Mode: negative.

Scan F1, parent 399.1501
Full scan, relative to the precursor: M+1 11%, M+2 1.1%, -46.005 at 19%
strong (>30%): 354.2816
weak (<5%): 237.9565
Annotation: Best ion formula, uncertain: C15H27O12-. Another ion of the same compound would help confirm this. Some main peaks are unassigned, so the spectrum may be mixed. It comes off at 28.0 min. Energy setting: 35.

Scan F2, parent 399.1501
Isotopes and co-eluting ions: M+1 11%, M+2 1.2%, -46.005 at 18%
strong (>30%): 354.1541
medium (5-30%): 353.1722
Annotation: Best ion formula, uncertain: C15H27O12-. Another ion of the same compound would help confirm this. It comes off at 28.0 min. Energy setting: 35.

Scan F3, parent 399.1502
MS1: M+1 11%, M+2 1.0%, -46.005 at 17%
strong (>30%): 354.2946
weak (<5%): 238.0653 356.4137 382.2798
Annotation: Best ion formula, uncertain: C15H27O12-. Another ion of the same compound would help confirm this. Some main peaks are unassigned, so the spectrum may be mixed. It comes off at 27.6 min. Energy setting: 35.

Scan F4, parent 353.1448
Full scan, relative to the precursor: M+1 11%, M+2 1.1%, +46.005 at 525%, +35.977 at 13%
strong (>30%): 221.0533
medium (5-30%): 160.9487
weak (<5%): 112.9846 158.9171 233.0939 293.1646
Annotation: Best ion formula, uncertain: C14H25O10-. A better scan would help confirm this. It comes off at 27.8 min. Energy setting: 35.

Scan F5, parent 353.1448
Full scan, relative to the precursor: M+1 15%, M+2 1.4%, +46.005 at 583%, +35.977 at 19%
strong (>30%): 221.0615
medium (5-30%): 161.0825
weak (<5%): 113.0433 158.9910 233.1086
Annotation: Best ion formula, uncertain: C14H25O10-. Some main peaks are unassigned, so the spectrum may be mixed. It comes off at 28.0 min. Energy setting: 35.

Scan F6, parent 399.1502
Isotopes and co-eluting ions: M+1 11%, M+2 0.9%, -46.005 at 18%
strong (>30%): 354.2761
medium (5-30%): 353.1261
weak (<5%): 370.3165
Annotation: Best ion formula, uncertain: C15H27O12-. Another ion of the same compound would help confirm this. Some main peaks are unassigned, so the spectrum may be mixed. It comes off at 27.7 min. Energy setting: 35.

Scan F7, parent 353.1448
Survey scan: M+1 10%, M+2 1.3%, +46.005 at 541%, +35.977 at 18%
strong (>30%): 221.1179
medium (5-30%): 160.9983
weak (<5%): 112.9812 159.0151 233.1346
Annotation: Best ion formula, uncertain: C14H25O10-. A better scan would help confirm this. It comes off at 28.0 min. Energy setting: 35.
Fragment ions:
221.1179: C13H17O3- (loss of CH8O7)

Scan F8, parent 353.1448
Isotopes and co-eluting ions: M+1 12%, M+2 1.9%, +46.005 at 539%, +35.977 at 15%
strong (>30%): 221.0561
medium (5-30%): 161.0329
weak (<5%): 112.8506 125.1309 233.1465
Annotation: Best ion formula, uncertain: C14H25O10-. A better scan would help confirm this. Some main peaks are unassigned, so the spectrum may be mixed. It comes off at 27.9 min. Energy setting: 35.

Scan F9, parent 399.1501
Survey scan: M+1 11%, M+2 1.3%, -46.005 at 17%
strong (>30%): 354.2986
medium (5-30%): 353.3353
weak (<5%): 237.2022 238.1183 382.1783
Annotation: Best ion formula, uncertain: C15H27O12-. Another ion of the same compound would help confirm this. Some main peaks are unassigned, so the spectrum may be mixed. It comes off at 28.0 min. Energy setting: 35.

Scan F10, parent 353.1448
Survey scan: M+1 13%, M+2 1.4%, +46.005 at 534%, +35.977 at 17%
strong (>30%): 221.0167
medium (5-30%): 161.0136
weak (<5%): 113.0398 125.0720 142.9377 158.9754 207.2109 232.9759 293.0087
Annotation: Best ion formula, uncertain: C14H25O10-. A better scan would help confirm this. Some main peaks are unassigned, so the spectrum may be mixed. It comes off at 27.9 min. Energy setting: 35.

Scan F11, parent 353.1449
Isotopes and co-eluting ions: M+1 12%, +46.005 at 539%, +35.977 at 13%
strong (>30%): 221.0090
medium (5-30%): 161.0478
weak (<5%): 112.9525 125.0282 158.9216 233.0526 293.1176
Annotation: Best ion formula, uncertain: C14H25O10-. A better scan would help confirm this. Some main peaks are unassigned, so the spectrum may be mixed. It comes off at 27.8 min. Energy setting: 35.

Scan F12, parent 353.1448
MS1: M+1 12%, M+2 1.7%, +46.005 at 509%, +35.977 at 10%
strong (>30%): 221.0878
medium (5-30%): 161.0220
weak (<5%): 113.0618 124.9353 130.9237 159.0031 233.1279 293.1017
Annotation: Best ion formula, uncertain: C14H25O10-. A better scan would help confirm this. It comes off at 28.1 min. Energy setting: 35.

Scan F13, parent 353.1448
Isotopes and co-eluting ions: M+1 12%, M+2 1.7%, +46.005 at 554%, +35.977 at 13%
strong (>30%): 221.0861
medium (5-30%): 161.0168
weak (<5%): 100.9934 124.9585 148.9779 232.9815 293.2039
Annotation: Best ion formula, uncertain: C14H25O10-. A better scan would help confirm this. It comes off at 27.7 min. Energy setting: 35.

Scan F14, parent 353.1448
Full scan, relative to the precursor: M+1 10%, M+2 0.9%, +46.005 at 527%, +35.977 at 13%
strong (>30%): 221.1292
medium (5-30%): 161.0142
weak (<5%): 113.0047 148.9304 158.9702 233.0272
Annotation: Best ion formula, uncertain: C14H25O10-. A better scan would help confirm this. Some main peaks are unassigned, so the spectrum may be mixed. It comes off at 27.7 min. Energy setting: 35.

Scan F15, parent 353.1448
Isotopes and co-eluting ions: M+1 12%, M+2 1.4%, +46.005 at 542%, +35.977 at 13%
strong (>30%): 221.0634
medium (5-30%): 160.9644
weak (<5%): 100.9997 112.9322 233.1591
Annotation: Best ion formula, uncertain: C14H25O10-. A better scan would help confirm this. Some main peaks are unassigned, so the spectrum may be mixed. It comes off at 28.0 min. Energy setting: 35.

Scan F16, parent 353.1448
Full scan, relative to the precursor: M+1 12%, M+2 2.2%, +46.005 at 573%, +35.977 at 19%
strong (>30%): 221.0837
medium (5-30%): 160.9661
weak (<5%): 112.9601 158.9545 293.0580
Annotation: Best ion formula, uncertain: C14H25O10-. A better scan would help confirm this. It comes off at 27.9 min. Energy setting: 35.

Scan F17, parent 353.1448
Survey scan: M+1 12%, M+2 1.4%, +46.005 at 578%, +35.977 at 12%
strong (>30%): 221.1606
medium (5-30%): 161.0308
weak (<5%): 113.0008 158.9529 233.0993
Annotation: Best ion formula, uncertain: C14H25O10-. Another ion of the same compound would help confirm this. Some main peaks are unassigned, so the spectrum may be mixed. It comes off at 28.1 min. Energy setting: 35.

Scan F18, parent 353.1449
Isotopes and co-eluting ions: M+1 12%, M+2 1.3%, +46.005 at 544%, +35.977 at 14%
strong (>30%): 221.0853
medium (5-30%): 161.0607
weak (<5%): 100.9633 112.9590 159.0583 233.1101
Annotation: Candidate ion formulas, none certain: C18H26ClN2OS- (score 0.13, explains 87%). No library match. It comes off at 27.7 min. Energy setting: 35.

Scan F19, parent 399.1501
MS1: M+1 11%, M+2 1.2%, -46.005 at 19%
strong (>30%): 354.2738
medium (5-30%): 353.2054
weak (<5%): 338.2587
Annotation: Best ion formula, uncertain: C15H27O12-. Another ion of the same compound would help confirm this. Some main peaks are unassigned, so the spectrum may be mixed. It comes off at 27.9 min. Energy setting: 35.

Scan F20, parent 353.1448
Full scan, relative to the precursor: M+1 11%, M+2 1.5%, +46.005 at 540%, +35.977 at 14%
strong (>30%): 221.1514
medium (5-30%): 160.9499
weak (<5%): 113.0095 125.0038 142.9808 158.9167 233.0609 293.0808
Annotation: Best ion formula, uncertain: C14H25O10-. A better scan would help confirm this. Some main peaks are unassigned, so the spectrum may be mixed. It comes off at 28.0 min. Energy setting: 35.

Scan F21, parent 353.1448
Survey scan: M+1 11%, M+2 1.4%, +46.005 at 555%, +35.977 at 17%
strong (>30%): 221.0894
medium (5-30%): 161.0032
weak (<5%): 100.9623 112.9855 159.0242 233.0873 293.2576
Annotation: Best ion formula, uncertain: C14H25O10-. A better scan would help confirm this. It comes off at 27.8 min. Energy setting: 35.

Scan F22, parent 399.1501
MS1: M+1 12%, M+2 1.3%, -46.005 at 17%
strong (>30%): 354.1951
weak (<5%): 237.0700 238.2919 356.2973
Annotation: Best ion formula, uncertain: C15H27O12-. Another ion of the same compound would help confirm this. Some main peaks are unassigned, so the spectrum may be mixed. It comes off at 27.9 min. Energy setting: 35.

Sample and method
Listed for the study as a whole: Petroselinum crispum, blank sample
Mass spectrometer: LTQ-FT (Thermo Fisher Scientific)
Sample metadata: treatment: cultivation shelf grown; cultivar: Paramount; organism: Petroselinum crispum
Title: LC-MS analysis of parsley
